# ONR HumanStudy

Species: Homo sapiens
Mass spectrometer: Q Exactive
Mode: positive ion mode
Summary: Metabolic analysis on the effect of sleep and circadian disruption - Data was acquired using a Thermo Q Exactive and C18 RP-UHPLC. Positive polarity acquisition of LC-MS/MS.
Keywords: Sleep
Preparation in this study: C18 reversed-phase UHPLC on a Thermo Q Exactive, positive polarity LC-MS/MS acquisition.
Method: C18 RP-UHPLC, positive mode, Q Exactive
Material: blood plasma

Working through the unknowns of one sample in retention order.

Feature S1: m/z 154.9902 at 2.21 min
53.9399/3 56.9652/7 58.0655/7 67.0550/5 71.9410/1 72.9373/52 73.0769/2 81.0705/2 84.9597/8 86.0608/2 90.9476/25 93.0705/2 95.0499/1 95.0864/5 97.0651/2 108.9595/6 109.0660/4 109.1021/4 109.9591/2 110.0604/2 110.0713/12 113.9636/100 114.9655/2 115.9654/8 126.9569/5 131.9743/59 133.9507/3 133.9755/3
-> Likely inorganic or metal-containing ion.

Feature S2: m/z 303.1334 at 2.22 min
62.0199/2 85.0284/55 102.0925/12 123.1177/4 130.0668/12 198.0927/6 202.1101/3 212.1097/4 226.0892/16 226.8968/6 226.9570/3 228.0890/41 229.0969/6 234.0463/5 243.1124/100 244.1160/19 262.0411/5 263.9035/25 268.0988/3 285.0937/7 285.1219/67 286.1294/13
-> Tentative composition C19H20NaO2+. May be an in-source fragment.

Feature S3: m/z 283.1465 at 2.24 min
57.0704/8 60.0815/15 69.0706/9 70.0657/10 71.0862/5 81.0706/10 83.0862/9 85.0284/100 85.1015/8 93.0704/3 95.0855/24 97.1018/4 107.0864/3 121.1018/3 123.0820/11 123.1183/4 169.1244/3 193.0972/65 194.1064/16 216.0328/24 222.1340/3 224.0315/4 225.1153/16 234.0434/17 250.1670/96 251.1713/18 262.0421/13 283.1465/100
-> By mass alone: 95.0855 C7H11+, 85.1015 C6H13+, 85.0284 C4H5O2+, 83.0862 C6H11+, 81.0706 C6H9+, 71.0862 C5H11+, 70.0657 C4H8N+, 69.0706 C5H9+, 60.0815 C3H10N+, 57.0704 C4H9+. Commonly read as 85.0284 (the acylcarnitine marker), though other structures fit. Tentative formulas, best first: C14H23N2O2S+ (score 0.10, explains 65%).

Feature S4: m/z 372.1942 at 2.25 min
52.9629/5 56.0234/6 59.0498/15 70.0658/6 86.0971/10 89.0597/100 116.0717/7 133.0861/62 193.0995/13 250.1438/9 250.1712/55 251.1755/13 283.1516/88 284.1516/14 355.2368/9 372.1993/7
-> By mass alone: 89.0597 C4H9O2+, 86.0971 C5H12N+, 70.0658 C4H8N+, 59.0498 C3H7O+. Commonly read as 89.0597 (polyethylene glycol unit), though other structures fit. Tentative formulas, best first: C17H30N3O4S+ (score 0.15, explains 83%).

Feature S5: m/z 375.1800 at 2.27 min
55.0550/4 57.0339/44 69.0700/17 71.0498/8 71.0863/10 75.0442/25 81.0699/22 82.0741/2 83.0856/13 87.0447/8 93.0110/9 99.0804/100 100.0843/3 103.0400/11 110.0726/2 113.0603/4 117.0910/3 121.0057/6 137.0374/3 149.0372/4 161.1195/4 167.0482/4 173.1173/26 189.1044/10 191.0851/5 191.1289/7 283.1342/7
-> By mass alone: 87.0447 C4H7O2+, 83.0856 C6H11+, 81.0699 C6H9+, 75.0442 C3H7O2+, 71.0863 C5H11+, 71.0498 C4H7O+, 69.0700 C5H9+, 57.0339 C3H5O+.

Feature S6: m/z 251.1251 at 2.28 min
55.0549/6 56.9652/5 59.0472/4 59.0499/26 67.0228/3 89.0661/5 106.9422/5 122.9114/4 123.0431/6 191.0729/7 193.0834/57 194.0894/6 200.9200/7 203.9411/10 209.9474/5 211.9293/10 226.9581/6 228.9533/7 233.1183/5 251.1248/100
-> Tentative composition C12H20NaO4+.
Peaks:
- m/z 55.0549 C4H7+ loss of C8H13NaO4
- m/z 59.0499 C3H7O+ loss of C9H13NaO3
- m/z 123.0431 C7H7O2+ loss of C5H13NaO2
- m/z 193.0834 C9H14NaO3+ loss of C3H6O
- m/z 251.1248 C12H20NaO4+ precursor

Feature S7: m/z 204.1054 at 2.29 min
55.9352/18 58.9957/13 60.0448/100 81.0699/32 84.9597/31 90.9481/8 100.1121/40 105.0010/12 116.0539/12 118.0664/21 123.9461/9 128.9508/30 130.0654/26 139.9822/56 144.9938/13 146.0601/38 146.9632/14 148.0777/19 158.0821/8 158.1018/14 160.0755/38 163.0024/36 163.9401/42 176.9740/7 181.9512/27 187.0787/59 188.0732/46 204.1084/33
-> Composition C9H18NO2S+; not identified further. This scan alone may not settle the call.

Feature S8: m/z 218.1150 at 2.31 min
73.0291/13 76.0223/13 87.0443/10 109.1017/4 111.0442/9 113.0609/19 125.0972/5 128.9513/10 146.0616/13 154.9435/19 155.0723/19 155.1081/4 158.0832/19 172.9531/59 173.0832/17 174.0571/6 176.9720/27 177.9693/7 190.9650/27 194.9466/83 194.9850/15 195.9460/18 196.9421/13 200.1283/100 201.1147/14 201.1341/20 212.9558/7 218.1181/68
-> By mass alone: 125.0972 C8H13O+, 87.0443 C4H7O2+, 73.0291 C3H5O2+.

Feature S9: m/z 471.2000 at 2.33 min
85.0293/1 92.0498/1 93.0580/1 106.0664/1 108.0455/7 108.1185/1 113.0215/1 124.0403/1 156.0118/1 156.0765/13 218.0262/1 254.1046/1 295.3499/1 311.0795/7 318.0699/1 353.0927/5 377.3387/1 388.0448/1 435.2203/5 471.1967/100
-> By mass alone: 124.0403 C6H6NO2+, 108.0455 C6H6NO+, 92.0498 C6H6N+, 85.0293 C4H5O2+.

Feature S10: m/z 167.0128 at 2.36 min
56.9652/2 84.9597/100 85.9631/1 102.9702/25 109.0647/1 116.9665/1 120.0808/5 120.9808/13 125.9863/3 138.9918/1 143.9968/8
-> Likely inorganic or metal-containing ion.

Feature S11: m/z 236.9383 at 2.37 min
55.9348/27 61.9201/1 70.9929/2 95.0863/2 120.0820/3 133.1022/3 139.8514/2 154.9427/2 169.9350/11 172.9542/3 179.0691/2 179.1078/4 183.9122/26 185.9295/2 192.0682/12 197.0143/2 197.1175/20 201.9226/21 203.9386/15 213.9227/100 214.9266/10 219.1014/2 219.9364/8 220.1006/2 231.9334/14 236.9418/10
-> Likely inorganic or metal-containing ion.

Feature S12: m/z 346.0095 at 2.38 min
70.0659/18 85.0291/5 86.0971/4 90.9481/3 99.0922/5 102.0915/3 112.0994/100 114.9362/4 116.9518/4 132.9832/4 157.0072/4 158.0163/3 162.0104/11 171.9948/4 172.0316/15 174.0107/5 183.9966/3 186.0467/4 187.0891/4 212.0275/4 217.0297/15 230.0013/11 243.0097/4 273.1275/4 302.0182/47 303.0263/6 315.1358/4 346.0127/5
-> Likely iron adduct ion: FeC10H14N2O8+. This scan alone may not settle the call.

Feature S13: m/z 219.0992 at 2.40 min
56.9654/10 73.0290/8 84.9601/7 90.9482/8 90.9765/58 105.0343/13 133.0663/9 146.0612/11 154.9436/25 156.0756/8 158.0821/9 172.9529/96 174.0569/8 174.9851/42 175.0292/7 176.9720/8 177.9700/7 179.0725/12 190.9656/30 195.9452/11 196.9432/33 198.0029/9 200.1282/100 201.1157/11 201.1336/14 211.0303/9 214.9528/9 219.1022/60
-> By mass alone: 73.0290 C3H5O2+.

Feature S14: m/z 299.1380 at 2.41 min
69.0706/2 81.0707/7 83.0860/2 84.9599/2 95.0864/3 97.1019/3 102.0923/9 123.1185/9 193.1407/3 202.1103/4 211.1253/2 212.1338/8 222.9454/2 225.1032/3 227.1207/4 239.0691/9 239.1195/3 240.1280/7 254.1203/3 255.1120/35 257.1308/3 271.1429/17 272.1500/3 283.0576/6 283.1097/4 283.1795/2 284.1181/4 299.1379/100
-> Tentative composition C17H19N2O3+.
Peaks:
- m/z 69.0706 C5H9+
- m/z 81.0707 C6H9+
- m/z 83.0860 C6H11+
- m/z 95.0864 C7H11+
- m/z 97.1019 C7H13+
- m/z 102.0923 C5H12NO+ loss of C12H7NO2
- m/z 202.1103 C12H14N2O+•
- m/z 225.1032 C14H13N2O+ loss of C3H6O2
- m/z 239.0691 C15H11O3+ loss of C2H8N2
- m/z 239.1195 C15H15N2O+ loss of C2H4O2
- m/z 255.1120 C15H15N2O2+ loss of C2H4O
- m/z 271.1429 C16H19N2O2+ loss of CO
- m/z 299.1379 C17H19N2O3+ precursor

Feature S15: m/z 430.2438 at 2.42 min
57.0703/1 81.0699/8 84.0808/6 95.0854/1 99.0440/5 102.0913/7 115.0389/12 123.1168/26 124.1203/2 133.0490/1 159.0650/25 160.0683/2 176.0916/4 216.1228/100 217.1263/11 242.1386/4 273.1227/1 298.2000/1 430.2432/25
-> [M+H]+ of C21H35NO8, probably COC(=O)CCC(=O)OCCN1C(C)(C)CC(OC(=O)CCC(=O)OC)CC1(C)C.
Peaks:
- m/z 81.0699 C6H9+
- m/z 84.0808 C5H10N+ tetrahydropyridinium (piperidine type)
- m/z 99.0440 C5H7O2+
- m/z 102.0913 C5H12NO+
- m/z 115.0389 C5H7O3+ from *C(=O)CCC(=O)OC
- m/z 123.1168 C9H15+
- m/z 159.0650 C7H11O4+ from *CCOC(=O)CCC(=O)OC
- m/z 176.0916 C7H14NO4+
- m/z 216.1228 C10H18NO4+
- m/z 242.1386 C12H20NO4+ loss of C9H16O4
- m/z 430.2432 C21H36NO8+ precursor
Ranked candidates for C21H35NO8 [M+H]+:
- COC(=O)CCC(=O)OCCN1C(C)(C)CC(OC(=O)CCC(=O)OC)CC1(C)C: 78%
- not listed: 22%

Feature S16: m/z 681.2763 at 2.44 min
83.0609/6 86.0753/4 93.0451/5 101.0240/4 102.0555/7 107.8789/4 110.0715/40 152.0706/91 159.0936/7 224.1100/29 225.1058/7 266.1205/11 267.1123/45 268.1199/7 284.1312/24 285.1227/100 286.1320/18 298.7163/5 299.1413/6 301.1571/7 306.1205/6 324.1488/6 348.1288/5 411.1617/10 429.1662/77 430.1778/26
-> By mass alone: 102.0555 C4H8NO2+, 83.0609 C4H7N2+.

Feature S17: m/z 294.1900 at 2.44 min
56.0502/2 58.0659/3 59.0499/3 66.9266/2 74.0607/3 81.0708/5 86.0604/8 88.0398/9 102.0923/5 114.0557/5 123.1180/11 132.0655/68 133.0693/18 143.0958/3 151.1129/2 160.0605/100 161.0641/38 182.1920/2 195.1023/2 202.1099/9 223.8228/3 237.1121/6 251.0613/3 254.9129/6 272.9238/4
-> By mass alone: 132.0655 C5H10NO3+, 88.0398 C3H6NO2+, 86.0604 C4H8NO+.

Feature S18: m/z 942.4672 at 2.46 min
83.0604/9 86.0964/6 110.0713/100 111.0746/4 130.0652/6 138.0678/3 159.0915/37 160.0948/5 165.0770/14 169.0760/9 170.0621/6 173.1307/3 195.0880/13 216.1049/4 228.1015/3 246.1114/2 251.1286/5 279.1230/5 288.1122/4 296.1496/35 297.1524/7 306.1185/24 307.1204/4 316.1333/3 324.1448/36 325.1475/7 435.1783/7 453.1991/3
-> Tentatively CC(C)CC(NC(=O)C(CC(C)C)NC(=O)C(CO)NC(=O)C(C)NC(=O)C(CO)NC(=O)C(CCC(=O)O)NC(=O)C(Cc1c[nH]c2ccccc12)NC(=O)C(N)Cc1cnc[nH]1)C(=O)O or a related isomer (C43H63N11O13, [M+H]+).
Peaks:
- m/z 83.0604 C4H7N2+
- m/z 86.0964 C5H12N+
- m/z 110.0713 C5H8N3+
- m/z 130.0652 C9H8N+
- m/z 159.0915 C10H11N2+
- m/z 165.0770 C7H9N4O+
- m/z 169.0760 C11H9N2+
- m/z 195.0880 C8H11N4O2+
- m/z 288.1122 C18H14N3O+
Ranked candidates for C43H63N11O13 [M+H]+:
- CC(C)CC(NC(=O)C(CC(C)C)NC(=O)C(CO)NC(=O)C(C)NC(=O)C(CO)NC(=O)C(CCC(=O)O)NC(=O)C(Cc1c[nH]c2ccccc12)NC(=O)C(N)Cc1cnc[nH]1)C(=O)O: 67%
- not listed: 33%

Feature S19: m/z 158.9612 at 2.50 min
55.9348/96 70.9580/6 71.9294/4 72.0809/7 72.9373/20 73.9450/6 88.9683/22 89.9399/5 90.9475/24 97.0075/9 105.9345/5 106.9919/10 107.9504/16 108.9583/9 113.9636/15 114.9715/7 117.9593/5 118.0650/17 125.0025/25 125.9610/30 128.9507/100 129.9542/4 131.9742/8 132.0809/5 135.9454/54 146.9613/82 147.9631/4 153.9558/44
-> Likely inorganic or metal-containing ion.
